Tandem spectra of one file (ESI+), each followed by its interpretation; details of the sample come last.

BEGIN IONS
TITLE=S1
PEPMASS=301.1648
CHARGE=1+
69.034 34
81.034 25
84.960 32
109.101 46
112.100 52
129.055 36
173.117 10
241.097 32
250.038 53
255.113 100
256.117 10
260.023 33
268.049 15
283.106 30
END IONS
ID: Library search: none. No formula scored well. Small ions: 173.117 C9H17O3+, 129.055 C6H9O3+, 109.101 C8H13+, 81.034 C5H5O+, 69.034 C4H5O+. Retention 3.2 min.

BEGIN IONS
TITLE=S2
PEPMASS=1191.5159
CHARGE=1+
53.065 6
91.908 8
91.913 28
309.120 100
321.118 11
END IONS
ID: Best ion formula, uncertain: C66H72N8NaO12+. (p = 0.70). Retention 8.9 min.

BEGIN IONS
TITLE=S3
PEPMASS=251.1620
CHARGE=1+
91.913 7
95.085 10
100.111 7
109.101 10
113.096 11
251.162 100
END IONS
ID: Ion C13H24NaO3+, likely [M+Na]+ of C13H24O3; structure open. Another ion of the same compound would help confirm this. (p = 0.73). Retention 5.1 min.
Annotated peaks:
95.085 C7H11+
109.101 C8H13+
113.096 C7H13O+
251.162 C13H24NaO3+ precursor

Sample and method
Source: Homo sapiens
Instrument: Q Exactive
Preparation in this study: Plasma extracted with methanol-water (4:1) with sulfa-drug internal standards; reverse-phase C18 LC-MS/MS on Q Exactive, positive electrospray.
Sampling clock time: 5:20
Material: blood plasma
Extract: methanol-water (4:1)
Clinical group: sleep deprivation
Method: C18 positive mode Q Exactive
Time: Visit1
Project: ONR Primary - Human-Plasma
